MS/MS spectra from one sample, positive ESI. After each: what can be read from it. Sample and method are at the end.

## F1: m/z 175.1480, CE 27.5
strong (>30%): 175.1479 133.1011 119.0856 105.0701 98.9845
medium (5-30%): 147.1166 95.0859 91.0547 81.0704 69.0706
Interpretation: Ion formula C13H19+; adduct and structure open. Confidence 0.98.
Assigned peaks: m/z 175.1479 C13H19+ (precursor); m/z 147.1166 C11H15+ loss of C2H4; m/z 133.1011 C10H13+ loss of C3H6; m/z 119.0856 C9H11+ loss of C4H8; m/z 105.0701 C8H9+ loss of C5H10; m/z 95.0859 C7H11+ loss of C6H8; m/z 91.0547 C7H7+ loss of C6H12; m/z 81.0704 C6H9+ loss of C7H10; m/z 69.0706 C5H9+
Chance of each structure for C13H20O [M+H-H2O]+: 0.10 Ionone, CC(=O)C=CC1C(C)=CCCC1(C)C; 0.06 2,4,7-Tridecatrienal, CCCCCC=CCC=CC=CC=O; 0.04 CCC=CC=CC=CC=CC(O)CC (in silico); 0.04 6-prop-1-en-2-yl-2,3,4,4a,5,6,7,8-octahydronaphthalen-2-ol, C=C(C)C1CCC2=CC(O)CCC2C1; 0.03 C=CC=CCC(O)C=CC=CCCC (in silico); 0.73 something else

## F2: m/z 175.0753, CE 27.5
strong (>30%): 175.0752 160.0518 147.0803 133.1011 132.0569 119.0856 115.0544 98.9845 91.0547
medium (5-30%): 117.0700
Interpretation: Ion formula C11H11O2+; adduct and structure open. Confidence 1.00.
Assigned peaks: m/z 175.0752 C11H11O2+ (precursor); m/z 160.0518 C10H8O2+•; m/z 147.0803 C10H11O+ loss of CO; m/z 132.0569 C9H8O+•; m/z 119.0856 C9H11+ loss of C2O2; m/z 117.0700 C9H9+ loss of C2H2O2; m/z 115.0544 C9H7+ loss of C2H4O2; m/z 91.0547 C7H7+ loss of C4H4O2

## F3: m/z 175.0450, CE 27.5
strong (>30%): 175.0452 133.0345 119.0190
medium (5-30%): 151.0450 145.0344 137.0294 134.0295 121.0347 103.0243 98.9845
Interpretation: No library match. Formula: undetermined. Losses from the precursor: CH2O to 145.0344, C2H2O to 133.0345.

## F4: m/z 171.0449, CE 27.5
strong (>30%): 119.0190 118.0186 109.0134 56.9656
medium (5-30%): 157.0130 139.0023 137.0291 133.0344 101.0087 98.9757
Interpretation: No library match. Formula: undetermined.

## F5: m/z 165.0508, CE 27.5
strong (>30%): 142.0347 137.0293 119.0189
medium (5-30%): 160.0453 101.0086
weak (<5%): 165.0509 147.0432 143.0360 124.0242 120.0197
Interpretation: Reads as magnesium adduct ion (MgC6H9N2O2+). Confidence 0.76.

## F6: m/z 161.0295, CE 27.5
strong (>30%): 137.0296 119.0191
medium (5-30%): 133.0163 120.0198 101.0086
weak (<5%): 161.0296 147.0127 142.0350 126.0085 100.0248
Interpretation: Reads as magnesium adduct ion (MgC4H9O5+). Confidence 0.83.

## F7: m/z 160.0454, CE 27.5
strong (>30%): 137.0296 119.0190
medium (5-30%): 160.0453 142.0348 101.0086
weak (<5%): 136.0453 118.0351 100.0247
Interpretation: Reads as magnesium adduct ion (MgC4H10NO4+). Confidence 0.59.

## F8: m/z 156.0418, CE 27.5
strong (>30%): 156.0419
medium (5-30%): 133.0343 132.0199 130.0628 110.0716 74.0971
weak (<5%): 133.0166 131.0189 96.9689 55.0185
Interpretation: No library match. Formula: undetermined. Losses from the precursor: C3H9N to 96.9689.

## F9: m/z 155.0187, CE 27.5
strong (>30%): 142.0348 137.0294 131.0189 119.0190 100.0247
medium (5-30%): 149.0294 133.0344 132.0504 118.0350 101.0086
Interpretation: Reads as magnesium adduct ion (MgC5H7O4+). Confidence 0.57.

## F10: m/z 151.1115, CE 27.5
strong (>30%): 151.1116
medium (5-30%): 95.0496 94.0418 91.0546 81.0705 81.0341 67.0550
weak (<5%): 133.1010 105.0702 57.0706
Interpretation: Tentatively (5-pentylfuran-2-yl)methanol, CCCCCc1ccc(CO)o1 (C10H16O2, [M+H-H2O]+). Confidence 0.64.
Assigned peaks: m/z 151.1116 C10H15O+ (precursor); m/z 133.1010 C10H13+ loss of H2O; m/z 105.0702 C8H9+ loss of C2H6O; m/z 95.0496 C6H7O+ loss of C4H8; m/z 94.0418 C6H6O+•; m/z 91.0546 C7H7+ loss of C3H8O; m/z 81.0705 C6H9+ loss of C4H6O; m/z 81.0341 C5H5O+ loss of C5H10; m/z 67.0550 C5H7+ loss of C5H8O; m/z 57.0706 C4H9+ loss of C6H6O
Chance of each structure for C10H16O2 [M+H-H2O]+: 0.64 (5-pentylfuran-2-yl)methanol, CCCCCc1ccc(CO)o1; 0.36 something else

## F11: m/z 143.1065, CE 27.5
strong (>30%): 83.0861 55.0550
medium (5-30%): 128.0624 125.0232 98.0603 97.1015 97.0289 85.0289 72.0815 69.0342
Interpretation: C8H15O2+; most likely C8H14O2 as [M+H]+. No structure assigned. Confidence 0.77.
Assigned peaks: m/z 97.1015 C7H13+ loss of CH2O2; m/z 85.0289 C4H5O2+ loss of C4H10; m/z 83.0861 C6H11+ loss of C2H4O2; m/z 69.0342 C4H5O+ loss of C4H10O; m/z 55.0550 C4H7+ loss of C4H8O2
Chance of each structure for C8H14O2 [M+H]+: 0.07 gamma-Octanolactone, CCCCC1CCC(=O)O1; 0.06 CCCC1CCCC(=O)O1; 0.04 6-ethyl-4-methyloxan-2-one, CCC1CC(C)CC(=O)O1; 0.03 5-butan-2-yloxolan-2-one, CCC(C)C1CCC(=O)O1; 0.80 something else

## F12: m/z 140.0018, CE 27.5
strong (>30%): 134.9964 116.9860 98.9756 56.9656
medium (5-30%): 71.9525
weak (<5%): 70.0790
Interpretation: Reads as inorganic or metal-containing ion. Confidence 0.80.

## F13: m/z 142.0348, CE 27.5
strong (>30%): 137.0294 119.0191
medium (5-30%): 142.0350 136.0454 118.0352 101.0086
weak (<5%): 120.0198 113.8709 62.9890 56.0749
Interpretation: Reads as magnesium adduct ion (MgC4H8NO3+). Confidence 0.95.

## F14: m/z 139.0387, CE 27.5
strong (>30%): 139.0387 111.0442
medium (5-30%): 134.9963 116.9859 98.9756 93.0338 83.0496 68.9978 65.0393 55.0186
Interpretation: C7H7O3+; most likely C7H6O3 as [M+H]+. No structure assigned. Confidence 0.82.
Assigned peaks: m/z 139.0387 C7H7O3+ (precursor); m/z 111.0442 C6H7O2+ loss of CO; m/z 93.0338 C6H5O+ loss of CH2O2; m/z 83.0496 C5H7O+ loss of C2O2; m/z 68.9978 C3HO2+ loss of C4H6O; m/z 65.0393 C5H5+ loss of C2H2O3; m/z 55.0186 C3H3O+ loss of C4H4O2
Chance of each structure for C7H6O3 [M+H]+: 0.13 3,6-dihydroxycyclohepta-2,4,6-trien-1-one, O=c1cc(O)ccc(O)c1; 0.10 6-methyl-4-oxopyran-2-carbaldehyde, Cc1cc(=O)cc(C=O)o1; 0.06 2-ethenyl-3-hydroxypyran-4-one, C=Cc1occc(=O)c1O; 0.04 3-ethenyl-4-hydroxypyran-2-one, C=Cc1c(O)ccoc1=O; 0.67 something else

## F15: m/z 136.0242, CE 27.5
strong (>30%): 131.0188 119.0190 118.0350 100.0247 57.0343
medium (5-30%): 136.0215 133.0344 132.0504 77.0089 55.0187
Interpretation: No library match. Formula: undetermined.

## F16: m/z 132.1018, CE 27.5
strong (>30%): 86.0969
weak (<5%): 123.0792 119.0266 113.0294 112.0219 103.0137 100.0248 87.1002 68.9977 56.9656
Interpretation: C6H14NO2+; most likely C6H13NO2 as [M+H]+. No structure assigned. This spectrum alone may not be enough to confirm it. Confidence 0.70.
Assigned peaks: m/z 86.0969 C5H12N+ loss of CH2O2
Chance of each structure for C6H13NO2 [M+H]+: 0.40 Leucine, CC(C)CC(N)C(=O)O; 0.06 Isoleucine, CCC(C)C(N)C(=O)O; 0.54 something else

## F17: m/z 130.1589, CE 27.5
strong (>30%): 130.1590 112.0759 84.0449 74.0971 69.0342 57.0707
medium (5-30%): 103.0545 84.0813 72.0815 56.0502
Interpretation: Ion formula C8H20N+; adduct and structure open.

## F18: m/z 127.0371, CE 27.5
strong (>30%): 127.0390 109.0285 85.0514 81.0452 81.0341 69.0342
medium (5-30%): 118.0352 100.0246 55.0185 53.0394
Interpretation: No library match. Formula: undetermined. Low-mass fragments fit 81.0452 C4H5N2+.

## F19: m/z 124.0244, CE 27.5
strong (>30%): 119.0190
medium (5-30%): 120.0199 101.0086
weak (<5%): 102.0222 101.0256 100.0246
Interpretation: Reads as magnesium adduct ion (MgC4H6NO2+). Confidence 0.91.

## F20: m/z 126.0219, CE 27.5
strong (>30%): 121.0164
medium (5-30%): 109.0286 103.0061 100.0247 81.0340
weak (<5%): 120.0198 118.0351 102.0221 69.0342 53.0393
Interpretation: Reads as calcium adduct ion (CaC4H8NO+). Confidence 0.69.

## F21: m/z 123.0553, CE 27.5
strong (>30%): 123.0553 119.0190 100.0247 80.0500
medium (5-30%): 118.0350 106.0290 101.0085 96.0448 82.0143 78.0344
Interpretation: [M+H]+ of C6H6N2O, probably Nicotinamide, NC(=O)c1cccnc1.

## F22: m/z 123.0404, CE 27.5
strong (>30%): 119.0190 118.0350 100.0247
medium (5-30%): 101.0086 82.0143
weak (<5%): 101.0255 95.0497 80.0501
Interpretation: Reads as magnesium adduct ion (MgC4H7N2O+). Confidence 0.82.

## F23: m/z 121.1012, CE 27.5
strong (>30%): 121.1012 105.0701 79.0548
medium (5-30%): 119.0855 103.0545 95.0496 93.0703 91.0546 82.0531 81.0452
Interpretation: Ion formula probably C9H13+. Confidence 0.81.
Assigned peaks: m/z 121.1012 C9H13+ (precursor); m/z 105.0701 C8H9+ loss of CH4; m/z 93.0703 C7H9+ loss of C2H4; m/z 91.0546 C7H7+ loss of C2H6; m/z 79.0548 C6H7+ loss of C3H6
Chance of each structure: 0.09 2,6-dimethylhept-5-en-3-yn-2-ol, CC(C)=CC#CC(C)(C)O as [M+H-H2O]+; 0.05 1,2,4-Trimethylbenzene, Cc1ccc(C)c(C)c1 as [M+H]+; 0.03 2-methylocta-3,5,7-trien-2-ol, C=CC=CC=CC(C)(C)O as [M+H-H2O]+; 0.83 something else

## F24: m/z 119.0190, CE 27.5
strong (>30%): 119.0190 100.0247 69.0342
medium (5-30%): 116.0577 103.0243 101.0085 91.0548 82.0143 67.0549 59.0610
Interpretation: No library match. Formula: undetermined. Losses from the precursor: H2O to 101.0085.

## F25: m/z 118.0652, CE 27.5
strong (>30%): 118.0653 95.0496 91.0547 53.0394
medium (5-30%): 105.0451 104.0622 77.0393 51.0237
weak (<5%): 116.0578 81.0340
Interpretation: Ion formula probably C8H8N+. Confidence 0.64.
Assigned peaks: m/z 91.0547 C7H7+ loss of HCN; m/z 77.0393 C6H5+ loss of C2H3N; m/z 53.0394 C4H5+ loss of C4H3N; m/z 51.0237 C4H3+ loss of C4H5N

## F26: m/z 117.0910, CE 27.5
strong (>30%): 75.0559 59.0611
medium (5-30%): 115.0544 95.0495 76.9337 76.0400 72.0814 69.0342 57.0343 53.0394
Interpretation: Ion formula probably C6H13O2+. This spectrum alone may not be enough to confirm it. Much of the strong signal is not assigned to this ion.

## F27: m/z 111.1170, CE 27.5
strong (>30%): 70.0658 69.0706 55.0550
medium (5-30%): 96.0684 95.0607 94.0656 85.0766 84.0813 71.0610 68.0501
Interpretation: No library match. Formula: undetermined. Losses from the precursor: C3H6 to 69.0706, C4H8 to 55.0550.

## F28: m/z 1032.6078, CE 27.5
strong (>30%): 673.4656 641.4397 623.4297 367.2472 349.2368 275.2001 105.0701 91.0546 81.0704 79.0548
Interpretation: Ion formula probably C52H90NO19+. Confidence 0.69.
Assigned peaks: m/z 367.2472 C21H35O5+; m/z 349.2368 C21H33O4+; m/z 275.2001 C18H27O2+; m/z 105.0701 C8H9+; m/z 91.0546 C7H7+; m/z 81.0704 C6H9+; m/z 79.0548 C6H7+

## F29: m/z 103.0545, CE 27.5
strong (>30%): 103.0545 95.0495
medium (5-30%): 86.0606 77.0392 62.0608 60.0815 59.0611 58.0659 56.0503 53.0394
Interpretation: Ion formula probably C8H7+. This spectrum alone may not be enough to confirm it.

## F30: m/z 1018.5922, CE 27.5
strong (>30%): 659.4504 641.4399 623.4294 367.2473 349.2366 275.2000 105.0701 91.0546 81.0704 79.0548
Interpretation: Ion formula probably C51H88NO19+. Confidence 0.56.
Assigned peaks: m/z 367.2473 C21H35O5+; m/z 275.2000 C18H27O2+; m/z 105.0701 C8H9+; m/z 91.0546 C7H7+; m/z 81.0704 C6H9+; m/z 79.0548 C6H7+

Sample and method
Organism listed for the study: Bombax ceiba
MS platform: Q Exactive
Title: Reference metabolome of Bombax ceiba, several tissues, redundant spectra removed
